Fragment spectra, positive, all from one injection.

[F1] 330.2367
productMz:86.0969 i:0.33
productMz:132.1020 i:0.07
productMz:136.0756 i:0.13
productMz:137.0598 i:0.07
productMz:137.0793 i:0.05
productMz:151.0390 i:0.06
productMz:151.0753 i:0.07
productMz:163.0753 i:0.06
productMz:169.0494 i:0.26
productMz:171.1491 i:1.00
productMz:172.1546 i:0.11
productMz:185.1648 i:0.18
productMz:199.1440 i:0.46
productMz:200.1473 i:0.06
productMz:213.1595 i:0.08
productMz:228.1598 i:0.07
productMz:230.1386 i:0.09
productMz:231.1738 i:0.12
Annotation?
Ion C16H32N3O4+, likely [M+H]+ of C16H31N3O4; structure open. (p = 0.90). Observed at 2.1 min.
Fragment ions: 231.1738 = C14H21N3+• | 230.1386 = C11H20NO4+ (loss of C5H12N2) | 228.1598 = C12H22NO3+ (loss of C4H10N2O) | 213.1595 = C11H21N2O2+ (loss of C5H11NO2) | 199.1440 = C10H19N2O2+ (loss of C6H13NO2) | 185.1648 = C10H21N2O+ (loss of C6H11NO3) | 171.1491 = C9H19N2O+ (loss of C7H13NO3) | 169.0494 = C8H9O4+ (loss of C8H23N3) | 163.0753 = C10H11O2+ (loss of C6H21N3O2) | 151.0753 = C9H11O2+ (loss of C7H21N3O2) | 151.0390 = C8H7O3+ (loss of C8H25N3O) | 137.0598 = C8H9O2+ (loss of C8H23N3O2) | 136.0756 = C8H10NO+ (loss of C8H22N2O3) | 132.1020 = C6H14NO2+ (loss of C10H18N2O2) | 86.0969 = C5H12N+

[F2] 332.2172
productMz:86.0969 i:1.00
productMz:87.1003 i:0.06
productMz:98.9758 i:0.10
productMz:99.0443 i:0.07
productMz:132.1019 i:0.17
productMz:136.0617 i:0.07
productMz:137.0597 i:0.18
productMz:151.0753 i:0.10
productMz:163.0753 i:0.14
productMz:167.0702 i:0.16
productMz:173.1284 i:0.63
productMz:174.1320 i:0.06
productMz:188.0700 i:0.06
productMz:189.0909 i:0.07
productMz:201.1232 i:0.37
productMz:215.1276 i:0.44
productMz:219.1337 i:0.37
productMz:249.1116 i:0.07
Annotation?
Ion C15H30N3O5+, likely [M+H]+ of C15H29N3O5; structure open. (p = 0.78). Observed at 2.3 min.
Fragment ions: 219.1337 = C9H19N2O4+ (loss of C6H11NO) | 215.1276 = C11H19O4+ (loss of C4H11N3O) | 201.1232 = C9H17N2O3+ (loss of C6H13NO2) | 189.0909 = C12H13O2+ (loss of C3H17N3O3) | 173.1284 = C8H17N2O2+ (loss of C7H13NO3) | 167.0702 = C9H11O3+ (loss of C6H19N3O2) | 163.0753 = C10H11O2+ (loss of C5H19N3O3) | 151.0753 = C9H11O2+ (loss of C6H19N3O3) | 137.0597 = C8H9O2+ (loss of C7H21N3O3) | 132.1019 = C6H14NO2+ | 99.0443 = C5H7O2+ | 86.0969 = C5H12N+

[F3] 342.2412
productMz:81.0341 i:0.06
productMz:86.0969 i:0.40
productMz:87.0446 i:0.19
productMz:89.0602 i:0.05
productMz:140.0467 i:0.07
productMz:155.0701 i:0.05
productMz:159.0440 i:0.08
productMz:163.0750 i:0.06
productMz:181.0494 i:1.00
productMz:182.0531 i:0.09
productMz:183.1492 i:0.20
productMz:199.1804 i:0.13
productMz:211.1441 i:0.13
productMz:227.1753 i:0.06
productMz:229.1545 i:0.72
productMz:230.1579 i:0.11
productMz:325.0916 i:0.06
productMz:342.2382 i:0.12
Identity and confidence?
Ion C17H32N3O4+, likely [M+H]+ of C17H31N3O4; structure open. (p = 0.75). Observed at 2.2 min.
Fragment ions: 342.2382 = precursor | 229.1545 = C11H21N2O3+ (loss of C6H11NO) | 227.1753 = C12H23N2O2+ (loss of C5H9NO2) | 211.1441 = C11H19N2O2+ (loss of C6H13NO2) | 199.1804 = C11H23N2O+ (loss of C6H9NO3) | 183.1492 = C10H19N2O+ (loss of C7H13NO3) | 181.0494 = C9H9O4+ (loss of C8H23N3) | 163.0750 = C10H11O2+ (loss of C7H21N3O2) | 159.0440 = C10H7O2+ (loss of C7H25N3O2) | 155.0701 = C8H11O3+ (loss of C9H21N3O) | 87.0446 = C4H7O2+ | 86.0969 = C5H12N+ | 81.0341 = C5H5O+

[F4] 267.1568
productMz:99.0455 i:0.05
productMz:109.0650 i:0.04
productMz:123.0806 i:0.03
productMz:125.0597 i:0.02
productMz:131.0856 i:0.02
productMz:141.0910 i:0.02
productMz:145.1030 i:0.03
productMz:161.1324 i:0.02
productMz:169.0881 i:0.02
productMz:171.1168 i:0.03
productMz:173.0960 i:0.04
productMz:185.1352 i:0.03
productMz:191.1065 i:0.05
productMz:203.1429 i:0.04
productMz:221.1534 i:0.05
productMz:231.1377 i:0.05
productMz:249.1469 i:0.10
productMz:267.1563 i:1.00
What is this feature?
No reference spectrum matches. No confident formula. Losses from the precursor: H2O to 249.1469. Observed at 2.2 min.

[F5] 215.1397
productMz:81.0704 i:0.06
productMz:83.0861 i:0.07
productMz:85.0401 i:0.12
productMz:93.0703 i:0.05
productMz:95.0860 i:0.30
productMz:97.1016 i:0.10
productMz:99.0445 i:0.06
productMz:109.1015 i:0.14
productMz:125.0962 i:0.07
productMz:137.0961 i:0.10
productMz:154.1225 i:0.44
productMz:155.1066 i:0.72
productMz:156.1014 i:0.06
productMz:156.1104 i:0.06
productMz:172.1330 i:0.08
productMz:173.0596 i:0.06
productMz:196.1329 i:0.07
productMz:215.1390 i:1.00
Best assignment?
Ion formula probably C10H19N2O3+. (p = 0.83). Observed at 2.2 min.
Fragment ions: 215.1390 = precursor | 172.1330 = C9H18NO2+ (loss of HNCO) | 156.1014 = C8H14NO2+ (loss of C2H5NO) | 155.1066 = C9H15O2+ (loss of CH4N2O) | 154.1225 = C9H16NO+ (loss of CH3NO2) | 137.0961 = C9H13O+ (loss of CH6N2O2) | 125.0962 = C8H13O+ (loss of C2H6N2O2) | 109.1015 = C8H13+ (loss of C2H6N2O3) | 99.0445 = C5H7O2+ (loss of C5H12N2O) | 97.1016 = C7H13+ (loss of C3H6N2O3) | 95.0860 = C7H11+ (loss of C3H8N2O3) | 93.0703 = C7H9+ (loss of C3H10N2O3) | 85.0401 = C3H5N2O+ (loss of C7H14O2) | 83.0861 = C6H11+ (loss of C4H8N2O3) | 81.0704 = C6H9+ (loss of C4H10N2O3)

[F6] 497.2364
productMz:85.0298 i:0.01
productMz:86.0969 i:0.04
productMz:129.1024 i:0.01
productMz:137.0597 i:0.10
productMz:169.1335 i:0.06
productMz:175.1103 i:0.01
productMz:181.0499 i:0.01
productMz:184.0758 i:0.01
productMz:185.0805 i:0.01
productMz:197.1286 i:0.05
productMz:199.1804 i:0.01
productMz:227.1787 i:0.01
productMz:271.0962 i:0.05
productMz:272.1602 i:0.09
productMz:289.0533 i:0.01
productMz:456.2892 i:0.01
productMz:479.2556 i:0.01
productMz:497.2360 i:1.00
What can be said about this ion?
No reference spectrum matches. No confident formula. Low-mass fragments fit 129.1024 C6H13N2O+, 86.0969 C5H12N+. Observed at 2.3 min.

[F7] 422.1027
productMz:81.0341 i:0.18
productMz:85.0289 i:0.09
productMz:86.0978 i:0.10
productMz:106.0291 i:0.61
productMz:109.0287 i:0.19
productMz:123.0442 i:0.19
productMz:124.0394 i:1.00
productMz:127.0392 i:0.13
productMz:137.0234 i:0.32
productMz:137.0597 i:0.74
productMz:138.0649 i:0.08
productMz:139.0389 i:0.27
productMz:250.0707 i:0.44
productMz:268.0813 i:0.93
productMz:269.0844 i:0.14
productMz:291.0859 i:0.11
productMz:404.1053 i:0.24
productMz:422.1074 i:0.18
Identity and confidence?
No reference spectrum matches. Ranked ion formulas (unconfirmed): C23H17FNO6+ (score 0.39, explains 89%). Low-mass fragments fit 127.0392 C6H7O3+, 124.0394 C6H6NO2+, 123.0442 C7H7O2+, 109.0287 C6H5O2+, 85.0289 C4H5O2+, 81.0341 C5H5O+. Observed at 2.2 min.

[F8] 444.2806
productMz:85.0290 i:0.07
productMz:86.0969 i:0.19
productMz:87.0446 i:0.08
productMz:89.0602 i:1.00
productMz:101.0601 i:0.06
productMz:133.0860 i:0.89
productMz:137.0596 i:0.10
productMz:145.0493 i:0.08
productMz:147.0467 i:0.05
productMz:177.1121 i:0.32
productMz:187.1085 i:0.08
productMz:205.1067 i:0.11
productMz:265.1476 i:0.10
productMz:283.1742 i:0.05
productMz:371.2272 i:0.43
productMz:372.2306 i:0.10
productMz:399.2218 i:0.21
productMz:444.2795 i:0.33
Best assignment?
Ion formula probably C19H42NO10+. This ion alone may not settle the call. (p = 0.54). Observed at 2.3 min.
Fragment ions: 444.2795 = precursor | 399.2218 = C17H35O10+ (loss of C2H7N) | 371.2272 = C16H35O9+ (loss of C3H7NO) | 283.1742 = C12H27O7+ (loss of C7H15NO3) | 205.1067 = C9H17O5+ | 177.1121 = C8H17O4+ | 145.0493 = C6H9O4+ | 137.0596 = C8H9O2+ | 133.0860 = C6H13O3+ | 101.0601 = C5H9O2+ | 89.0602 = C4H9O2+ | 87.0446 = C4H7O2+ | 86.0969 = C5H12N+ | 85.0290 = C4H5O2+

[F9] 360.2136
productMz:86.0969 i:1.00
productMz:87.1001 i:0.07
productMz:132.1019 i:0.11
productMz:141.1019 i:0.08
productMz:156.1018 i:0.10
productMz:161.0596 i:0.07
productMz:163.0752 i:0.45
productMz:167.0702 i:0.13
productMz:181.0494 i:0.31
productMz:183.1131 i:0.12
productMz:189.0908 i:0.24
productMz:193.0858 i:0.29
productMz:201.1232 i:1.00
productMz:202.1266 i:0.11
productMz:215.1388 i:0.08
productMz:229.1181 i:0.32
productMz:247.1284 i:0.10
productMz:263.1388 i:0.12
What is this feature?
Ion formula probably C16H30N3O6+. This spectrum alone may not be enough to confirm it. (p = 0.57). Observed at 2.3 min.
Fragment ions: 263.1388 = C14H19N2O3+ (loss of C2H11NO3) | 247.1284 = C10H19N2O5+ (loss of C6H11NO) | 229.1181 = C10H17N2O4+ (loss of C6H13NO2) | 215.1388 = C10H19N2O3+ (loss of C6H11NO3) | 201.1232 = C9H17N2O3+ (loss of C7H13NO3) | 193.0858 = C11H13O3+ (loss of C5H17N3O3) | 189.0908 = C12H13O2+ (loss of C4H17N3O4) | 183.1131 = C9H15N2O2+ (loss of C7H15NO4) | 181.0494 = C9H9O4+ (loss of C7H21N3O2) | 167.0702 = C9H11O3+ (loss of C7H19N3O3) | 163.0752 = C10H11O2+ (loss of C6H19N3O4) | 161.0596 = C10H9O2+ (loss of C6H21N3O4) | 156.1018 = C8H14NO2+ | 141.1019 = C7H13N2O+ | 132.1019 = C6H14NO2+ | 86.0969 = C5H12N+

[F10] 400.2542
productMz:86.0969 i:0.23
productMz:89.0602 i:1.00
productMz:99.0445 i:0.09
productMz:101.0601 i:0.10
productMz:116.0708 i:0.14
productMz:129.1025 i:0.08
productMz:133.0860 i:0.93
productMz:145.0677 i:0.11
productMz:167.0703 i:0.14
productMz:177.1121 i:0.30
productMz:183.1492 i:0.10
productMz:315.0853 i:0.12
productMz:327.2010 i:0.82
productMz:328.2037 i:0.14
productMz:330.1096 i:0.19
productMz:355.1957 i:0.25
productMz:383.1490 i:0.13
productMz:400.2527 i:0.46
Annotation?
Ion formula probably C17H38NO9+. A better scan would help confirm this. (p = 0.80). Observed at 2.2 min.
Fragment ions: 400.2527 = precursor | 355.1957 = C15H31O9+ (loss of C2H7N) | 327.2010 = C14H31O8+ (loss of C3H7NO) | 177.1121 = C8H17O4+ | 167.0703 = C9H11O3+ | 133.0860 = C6H13O3+ | 101.0601 = C5H9O2+ | 99.0445 = C5H7O2+ | 89.0602 = C4H9O2+

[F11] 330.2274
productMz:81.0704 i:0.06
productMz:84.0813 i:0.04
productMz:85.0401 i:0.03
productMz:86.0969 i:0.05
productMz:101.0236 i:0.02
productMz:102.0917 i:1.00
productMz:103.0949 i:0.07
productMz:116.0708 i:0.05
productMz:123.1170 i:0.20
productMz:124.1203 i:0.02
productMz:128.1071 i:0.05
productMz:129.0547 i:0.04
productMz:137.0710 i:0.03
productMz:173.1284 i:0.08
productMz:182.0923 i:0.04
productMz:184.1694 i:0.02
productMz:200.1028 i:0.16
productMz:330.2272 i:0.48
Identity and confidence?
Ion C17H32NO5+, likely [M+H]+ of C17H31NO5; structure open. Class: Fatty Acyls. (p = 0.89). Observed at 2.2 min.
Fragment ions: 330.2272 = precursor | 129.0547 = C6H9O3+ | 128.1071 = C7H14NO+ | 123.1170 = C9H15+ | 116.0708 = C5H10NO2+ | 102.0917 = C5H12NO+ | 86.0969 = C5H12N+ | 81.0704 = C6H9+
Possible structures for C17H31NO5 [M+H]+ (probability): 0.20 CCOC(=O)CCC(=O)OC1CC(C)(C)N(CCO)C(C)(C)C1 (in silico) | 0.03 CCOC(=O)CCC(=O)OC(C)N1C(C)(C)CC(O)CC1(C)C | 0.77 other

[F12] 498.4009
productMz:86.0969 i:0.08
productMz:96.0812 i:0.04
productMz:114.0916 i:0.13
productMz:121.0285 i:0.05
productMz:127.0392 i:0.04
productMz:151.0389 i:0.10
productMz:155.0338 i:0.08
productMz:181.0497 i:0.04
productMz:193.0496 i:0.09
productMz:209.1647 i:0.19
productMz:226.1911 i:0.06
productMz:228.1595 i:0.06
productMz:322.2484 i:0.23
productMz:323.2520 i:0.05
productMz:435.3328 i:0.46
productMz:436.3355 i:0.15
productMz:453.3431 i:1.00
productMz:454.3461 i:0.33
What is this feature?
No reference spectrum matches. No confident formula. Losses from the precursor: C2H7N to 453.3431. Low-mass fragments fit 114.0916 C6H12NO+, 86.0969 C5H12N+. Observed at 2.4 min.

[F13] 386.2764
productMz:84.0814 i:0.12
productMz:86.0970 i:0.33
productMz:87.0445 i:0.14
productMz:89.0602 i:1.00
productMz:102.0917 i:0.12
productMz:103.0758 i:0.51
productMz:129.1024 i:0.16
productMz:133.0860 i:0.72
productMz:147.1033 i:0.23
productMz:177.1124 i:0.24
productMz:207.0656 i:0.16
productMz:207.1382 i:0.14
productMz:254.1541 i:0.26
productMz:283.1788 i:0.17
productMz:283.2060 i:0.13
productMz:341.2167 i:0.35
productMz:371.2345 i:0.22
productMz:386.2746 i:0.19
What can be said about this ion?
Ion formula probably C17H40NO8+. Class: Organooxygen compounds. (p = 0.81). Observed at 2.2 min.
Fragment ions: 386.2746 = precursor | 341.2167 = C15H33O8+ (loss of C2H7N) | 207.1382 = C13H19O2+ (loss of C4H21NO6) | 177.1124 = C8H17O4+ | 133.0860 = C6H13O3+ | 103.0758 = C5H11O2+ | 89.0602 = C4H9O2+ | 87.0445 = C4H7O2+

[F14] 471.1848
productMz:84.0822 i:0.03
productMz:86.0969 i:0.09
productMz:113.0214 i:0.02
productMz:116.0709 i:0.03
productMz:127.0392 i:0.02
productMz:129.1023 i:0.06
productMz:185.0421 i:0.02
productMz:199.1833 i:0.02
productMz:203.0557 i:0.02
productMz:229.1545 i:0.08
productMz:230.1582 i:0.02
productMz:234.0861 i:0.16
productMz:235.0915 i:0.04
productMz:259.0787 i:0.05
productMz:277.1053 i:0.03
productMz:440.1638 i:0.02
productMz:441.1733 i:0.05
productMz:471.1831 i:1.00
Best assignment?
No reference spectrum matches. No confident formula. Low-mass fragments fit 129.1023 C6H13N2O+, 127.0392 C6H7O3+, 116.0709 C5H10NO2+, 86.0969 C5H12N+. Commonly read as 86.0969 (leucine or isoleucine immonium), though other structures fit. Observed at 2.1 min.

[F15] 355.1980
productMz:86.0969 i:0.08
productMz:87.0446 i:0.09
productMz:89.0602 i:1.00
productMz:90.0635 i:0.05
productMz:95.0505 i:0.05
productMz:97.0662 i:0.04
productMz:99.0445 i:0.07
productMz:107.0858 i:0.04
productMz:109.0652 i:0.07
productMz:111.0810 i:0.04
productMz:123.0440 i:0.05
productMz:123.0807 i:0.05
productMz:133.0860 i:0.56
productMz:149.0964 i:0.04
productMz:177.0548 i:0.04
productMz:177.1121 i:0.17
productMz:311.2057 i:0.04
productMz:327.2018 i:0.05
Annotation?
Ion formula probably C15H31O9+. This ion alone may not settle the call. (p = 0.56). Observed at 2.2 min.
Fragment ions: 327.2018 = C14H31O8+ (loss of CO) | 177.1121 = C8H17O4+ (loss of C7H14O5) | 149.0964 = C10H13O+ | 133.0860 = C6H13O3+ | 123.0807 = C8H11O+ | 123.0440 = C7H7O2+ | 111.0810 = C7H11O+ | 109.0652 = C7H9O+ | 99.0445 = C5H7O2+ | 89.0602 = C4H9O2+ | 87.0446 = C4H7O2+

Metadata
Source given for the study: environmental samples
MS platform: Q-Exactive
Preparation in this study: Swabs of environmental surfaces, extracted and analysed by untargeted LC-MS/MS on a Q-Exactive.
Setting: human habitat
Material: environmental swab
Study: MS Human Habitat Group 2
